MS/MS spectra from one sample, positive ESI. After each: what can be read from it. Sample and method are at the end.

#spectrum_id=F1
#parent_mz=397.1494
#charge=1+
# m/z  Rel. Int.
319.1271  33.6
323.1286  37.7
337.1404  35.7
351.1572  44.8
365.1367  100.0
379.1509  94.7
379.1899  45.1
Reads as metal adduct ion. This scan alone may not settle the call. RT 3.3 min.

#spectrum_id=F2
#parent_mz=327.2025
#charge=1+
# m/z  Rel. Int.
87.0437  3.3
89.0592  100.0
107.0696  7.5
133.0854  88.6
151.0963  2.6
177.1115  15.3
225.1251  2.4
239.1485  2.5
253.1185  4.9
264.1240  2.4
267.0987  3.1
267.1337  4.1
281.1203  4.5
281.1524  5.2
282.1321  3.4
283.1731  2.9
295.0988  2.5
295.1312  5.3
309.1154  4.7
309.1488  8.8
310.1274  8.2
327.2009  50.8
Likely heptaethylene glycol, OCCOCCOCCOCCOCCOCCOCCO (C14H30O8, [M+H]+). RT 3.0 min.
Structure candidates for C14H30O8 [M+H]+, most likely first: heptaethylene glycol, OCCOCCOCCOCCOCCOCCOCCO (84%) | none of these (16%)
Peak assignments: 327.2009 precursor | 177.1115 C8H17O4+ (*CCOCCOCCOCCO) | 133.0854 C6H13O3+ (*CCOCCOCCO) | 107.0696 C4H11O3+ (*OCCOCCO) | 89.0592 C4H9O2+ (*CCOCCO)

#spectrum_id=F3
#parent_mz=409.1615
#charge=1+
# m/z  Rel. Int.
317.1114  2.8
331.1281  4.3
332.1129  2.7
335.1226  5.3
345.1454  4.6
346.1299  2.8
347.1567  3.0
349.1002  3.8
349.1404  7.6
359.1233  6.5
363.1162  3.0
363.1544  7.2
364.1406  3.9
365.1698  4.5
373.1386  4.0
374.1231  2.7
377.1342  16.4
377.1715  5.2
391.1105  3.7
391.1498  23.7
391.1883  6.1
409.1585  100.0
Tentative composition C22H26NaO6+. This scan alone may not settle the call. RT 3.0 min.
Peak assignments: 409.1585 precursor | 391.1498 C22H24NaO5+ | 377.1342 C21H22NaO5+ | 365.1698 C21H26NaO4+ | 363.1544 C21H24NaO4+ | 349.1404 C20H22NaO4+ | 345.1454 C21H22NaO3+ | 335.1226 C19H20NaO4+ | 331.1281 C20H20NaO3+

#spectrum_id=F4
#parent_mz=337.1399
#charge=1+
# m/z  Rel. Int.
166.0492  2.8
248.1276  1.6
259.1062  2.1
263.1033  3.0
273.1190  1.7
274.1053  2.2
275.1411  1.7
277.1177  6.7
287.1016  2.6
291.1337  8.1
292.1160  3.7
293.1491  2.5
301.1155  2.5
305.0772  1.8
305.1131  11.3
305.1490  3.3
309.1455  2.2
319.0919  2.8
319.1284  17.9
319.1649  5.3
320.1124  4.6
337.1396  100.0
Tentative composition C16H21N2O6+. RT 2.8 min.
Peak assignments: 337.1396 precursor | 320.1124 C16H18NO6+ | 319.1284 C16H19N2O5+ | 305.1131 C15H17N2O5+ | 293.1491 C15H21N2O4+ | 292.1160 C15H18NO5+ | 291.1337 C15H19N2O4+ | 287.1016 C15H15N2O4+ | 277.1177 C14H17N2O4+ | 274.1053 C15H16NO4+ | 259.1062 C14H15N2O3+ | 248.1276 C14H18NO3+ | 166.0492 C8H8NO3+

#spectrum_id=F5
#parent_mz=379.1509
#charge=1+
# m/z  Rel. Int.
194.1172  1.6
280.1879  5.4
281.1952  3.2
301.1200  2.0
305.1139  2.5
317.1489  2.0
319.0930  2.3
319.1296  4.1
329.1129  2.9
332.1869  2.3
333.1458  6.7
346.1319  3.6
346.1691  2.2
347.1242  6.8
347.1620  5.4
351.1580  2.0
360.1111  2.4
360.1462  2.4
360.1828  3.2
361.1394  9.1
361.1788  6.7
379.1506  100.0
Tentative composition C21H24NaO5+. RT 3.1 min.

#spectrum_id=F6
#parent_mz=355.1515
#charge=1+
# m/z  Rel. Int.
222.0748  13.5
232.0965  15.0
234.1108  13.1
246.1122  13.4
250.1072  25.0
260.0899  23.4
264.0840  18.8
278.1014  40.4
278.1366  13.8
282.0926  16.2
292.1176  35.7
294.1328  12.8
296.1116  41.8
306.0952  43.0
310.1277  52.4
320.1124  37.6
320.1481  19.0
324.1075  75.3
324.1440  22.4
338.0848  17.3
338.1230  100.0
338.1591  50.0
Precursor loses CH5N to 324.1075. Formula candidates: C17H27N2O2S2+ (score 0.13, explains 58%). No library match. RT 2.9 min.

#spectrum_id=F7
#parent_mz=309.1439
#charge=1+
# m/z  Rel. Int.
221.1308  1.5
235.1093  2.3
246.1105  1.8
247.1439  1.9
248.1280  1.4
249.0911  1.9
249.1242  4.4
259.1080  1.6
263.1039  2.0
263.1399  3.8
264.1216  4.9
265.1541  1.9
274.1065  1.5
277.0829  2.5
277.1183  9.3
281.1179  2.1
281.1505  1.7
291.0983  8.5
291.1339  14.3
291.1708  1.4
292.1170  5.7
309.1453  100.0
Precursor loses NH3 to 292.1170, H2O to 291.1339, CH4O to 277.1183, CH3NO to 264.1216. Formula: undetermined. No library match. RT 2.9 min.

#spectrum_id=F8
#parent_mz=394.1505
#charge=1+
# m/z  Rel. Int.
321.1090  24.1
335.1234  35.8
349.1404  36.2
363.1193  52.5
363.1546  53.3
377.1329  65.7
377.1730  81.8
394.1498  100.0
Tentative composition C19H24NO8+. This scan alone may not settle the call. RT 3.1 min.

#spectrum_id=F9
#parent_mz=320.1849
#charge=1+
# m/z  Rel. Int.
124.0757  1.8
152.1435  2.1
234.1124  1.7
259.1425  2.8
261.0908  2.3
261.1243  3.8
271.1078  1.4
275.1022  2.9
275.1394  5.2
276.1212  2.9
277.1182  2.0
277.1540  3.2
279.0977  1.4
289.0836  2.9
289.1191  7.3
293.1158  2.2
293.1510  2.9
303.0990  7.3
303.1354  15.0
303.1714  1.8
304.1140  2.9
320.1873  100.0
Likely calcium adduct ion: CaC12H30N3O4+. RT 2.7 min.

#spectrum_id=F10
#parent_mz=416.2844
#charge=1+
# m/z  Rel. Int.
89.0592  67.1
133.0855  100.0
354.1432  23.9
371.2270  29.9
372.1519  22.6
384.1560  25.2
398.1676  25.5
Tentative composition C18H42NO9+. RT 3.2 min.
Structure candidates for C18H38O9 [M+NH4]+, most likely first: 3,6,9,12,15,18,21,24-octaoxahexacosan-1-ol, CCOCCOCCOCCOCCOCCOCCOCCOCCO (30%) | none of these (70%)
Peak assignments: 371.2270 C16H35O9+ | 133.0855 C6H13O3+ | 89.0592 C4H9O2+

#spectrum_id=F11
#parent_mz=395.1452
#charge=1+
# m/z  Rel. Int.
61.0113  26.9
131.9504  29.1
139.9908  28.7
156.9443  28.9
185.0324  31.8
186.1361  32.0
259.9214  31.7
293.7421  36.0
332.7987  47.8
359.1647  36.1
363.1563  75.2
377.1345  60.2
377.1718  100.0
Tentative composition C21H24NaO6+. RT 3.3 min.

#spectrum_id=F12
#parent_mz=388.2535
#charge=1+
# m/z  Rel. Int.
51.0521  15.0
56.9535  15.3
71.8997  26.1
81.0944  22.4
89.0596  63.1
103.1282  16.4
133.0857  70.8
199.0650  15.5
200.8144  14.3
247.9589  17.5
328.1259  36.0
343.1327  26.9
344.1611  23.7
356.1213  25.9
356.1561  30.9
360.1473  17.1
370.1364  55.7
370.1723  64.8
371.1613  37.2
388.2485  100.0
Likely Octaethylene glycol, OCCOCCOCCOCCOCCOCCOCCOCCO (C16H34O9, [M+NH4]+). RT 3.2 min.

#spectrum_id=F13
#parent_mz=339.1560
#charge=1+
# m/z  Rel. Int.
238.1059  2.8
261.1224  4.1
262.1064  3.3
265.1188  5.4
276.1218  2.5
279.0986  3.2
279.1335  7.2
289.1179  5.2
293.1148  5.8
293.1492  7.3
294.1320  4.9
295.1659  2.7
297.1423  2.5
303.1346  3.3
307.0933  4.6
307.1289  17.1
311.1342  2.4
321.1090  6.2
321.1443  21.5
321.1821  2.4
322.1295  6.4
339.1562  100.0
Precursor loses H2O to 321.1443, CH4O to 307.1289, CH2O2 to 293.1492, C2H4O2 to 279.1335. Formula candidates: C19H24NaO4+ (score 0.14, explains 57%). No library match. RT 3.1 min.

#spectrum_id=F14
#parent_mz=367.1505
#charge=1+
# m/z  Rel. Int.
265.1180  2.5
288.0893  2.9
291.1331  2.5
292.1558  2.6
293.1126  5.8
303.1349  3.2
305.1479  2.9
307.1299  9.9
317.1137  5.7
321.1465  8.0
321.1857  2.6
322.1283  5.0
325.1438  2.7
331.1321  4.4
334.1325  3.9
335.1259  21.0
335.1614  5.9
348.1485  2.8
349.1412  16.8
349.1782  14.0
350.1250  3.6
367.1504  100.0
Precursor loses CH3NO to 322.1283, C2H4O2 to 307.1299, CH2O2 + H2O to 303.1349. Formula: undetermined. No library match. RT 3.3 min.

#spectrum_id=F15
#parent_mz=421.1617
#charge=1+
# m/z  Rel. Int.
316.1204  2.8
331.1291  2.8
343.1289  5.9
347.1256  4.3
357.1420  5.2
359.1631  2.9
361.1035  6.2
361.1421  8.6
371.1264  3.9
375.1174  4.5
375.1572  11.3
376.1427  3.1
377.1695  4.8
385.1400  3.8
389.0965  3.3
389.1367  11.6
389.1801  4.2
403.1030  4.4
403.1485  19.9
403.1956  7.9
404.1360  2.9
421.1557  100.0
Precursor loses 2 H2O to 385.1400. Formula: undetermined. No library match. RT 2.9 min.

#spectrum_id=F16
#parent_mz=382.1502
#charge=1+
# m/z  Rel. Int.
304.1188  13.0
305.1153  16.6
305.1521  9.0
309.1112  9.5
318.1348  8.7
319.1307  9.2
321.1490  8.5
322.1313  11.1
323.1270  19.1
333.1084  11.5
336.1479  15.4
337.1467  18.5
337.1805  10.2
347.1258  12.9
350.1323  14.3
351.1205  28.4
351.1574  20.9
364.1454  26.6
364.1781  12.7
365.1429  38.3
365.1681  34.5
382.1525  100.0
Reads as metal adduct ion. This scan alone may not settle the call. RT 3.1 min.

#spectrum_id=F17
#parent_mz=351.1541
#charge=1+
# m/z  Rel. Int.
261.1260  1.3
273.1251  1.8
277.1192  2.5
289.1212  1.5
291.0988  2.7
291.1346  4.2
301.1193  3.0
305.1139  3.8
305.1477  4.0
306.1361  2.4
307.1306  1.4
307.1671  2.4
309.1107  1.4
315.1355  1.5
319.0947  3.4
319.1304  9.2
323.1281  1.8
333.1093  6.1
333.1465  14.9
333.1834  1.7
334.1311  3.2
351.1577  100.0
Precursor loses CH2O2 to 305.1477. Formula: undetermined. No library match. RT 2.8 min.

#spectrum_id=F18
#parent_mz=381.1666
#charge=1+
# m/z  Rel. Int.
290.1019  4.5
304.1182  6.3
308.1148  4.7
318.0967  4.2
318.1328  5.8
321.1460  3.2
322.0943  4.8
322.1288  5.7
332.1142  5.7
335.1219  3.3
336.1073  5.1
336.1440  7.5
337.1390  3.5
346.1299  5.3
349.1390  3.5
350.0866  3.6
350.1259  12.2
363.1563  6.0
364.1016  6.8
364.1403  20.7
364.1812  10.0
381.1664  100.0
Tentative composition C19H21N6O3+. This scan alone may not settle the call. RT 2.9 min.
Peak assignments: 381.1664 precursor | 364.1403 C19H18N5O3+ | 363.1563 C19H19N6O2+ | 349.1390 C18H17N6O2+ | 337.1390 C17H17N6O2+ | 336.1440 C18H18N5O2+ | 336.1073 C17H14N5O3+ | 332.1142 C18H14N5O2+ | 322.1288 C17H16N5O2+ | 318.1328 C18H16N5O+ | 318.0967 C17H12N5O2+ | 304.1182 C17H14N5O+ | 290.1019 C16H12N5O+

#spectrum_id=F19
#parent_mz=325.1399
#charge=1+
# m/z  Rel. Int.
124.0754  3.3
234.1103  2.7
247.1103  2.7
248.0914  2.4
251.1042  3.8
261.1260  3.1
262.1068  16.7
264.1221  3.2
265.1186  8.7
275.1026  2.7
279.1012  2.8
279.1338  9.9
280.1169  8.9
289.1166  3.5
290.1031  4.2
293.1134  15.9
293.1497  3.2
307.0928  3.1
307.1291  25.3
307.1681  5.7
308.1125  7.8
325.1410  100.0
Precursor loses H2O to 307.1291, CH4O to 293.1134, CH3NO to 280.1169, CH2O2 to 279.1338. Small ions: 124.0754 C7H10NO+. Formula: undetermined. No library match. RT 2.8 min.

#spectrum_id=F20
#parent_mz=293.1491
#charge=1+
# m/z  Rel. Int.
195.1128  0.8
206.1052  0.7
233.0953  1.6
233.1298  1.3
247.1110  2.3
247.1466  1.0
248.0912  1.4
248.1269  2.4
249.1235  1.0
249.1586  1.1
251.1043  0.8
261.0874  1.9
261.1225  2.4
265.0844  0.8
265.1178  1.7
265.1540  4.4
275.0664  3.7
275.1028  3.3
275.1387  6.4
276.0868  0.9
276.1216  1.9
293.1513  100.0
Precursor loses H2O to 275.1387, CO to 265.1540, CH4O to 261.1225, CH3NO to 248.1269. Formula: undetermined. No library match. RT 2.8 min.

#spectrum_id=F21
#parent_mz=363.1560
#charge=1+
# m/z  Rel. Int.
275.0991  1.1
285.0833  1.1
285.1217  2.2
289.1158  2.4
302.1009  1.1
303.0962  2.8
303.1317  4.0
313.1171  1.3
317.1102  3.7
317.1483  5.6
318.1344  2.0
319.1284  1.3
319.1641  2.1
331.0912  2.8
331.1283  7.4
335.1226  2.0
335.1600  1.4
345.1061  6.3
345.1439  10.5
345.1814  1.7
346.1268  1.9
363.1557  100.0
Precursor loses H2O to 345.1439, CO to 335.1600, CH4O to 331.1283, CH3NO to 318.1344. Formula: undetermined. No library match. RT 2.9 min.

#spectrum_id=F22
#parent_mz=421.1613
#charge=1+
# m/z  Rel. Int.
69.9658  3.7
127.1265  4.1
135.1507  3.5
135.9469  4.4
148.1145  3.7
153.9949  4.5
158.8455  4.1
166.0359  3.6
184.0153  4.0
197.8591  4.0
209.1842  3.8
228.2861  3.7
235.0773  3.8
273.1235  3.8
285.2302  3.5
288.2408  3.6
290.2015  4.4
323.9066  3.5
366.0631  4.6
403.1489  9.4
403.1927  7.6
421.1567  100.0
Tentative composition C23H26NaO6+. This scan alone may not settle the call. RT 3.3 min.

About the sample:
Source given for the study: environmental samples
Instrument: Q Exactive
Setting: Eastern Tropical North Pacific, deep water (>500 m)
Material: deep seawater dissolved organic matter
Title: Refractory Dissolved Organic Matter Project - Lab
Keywords: dissolved organic matter
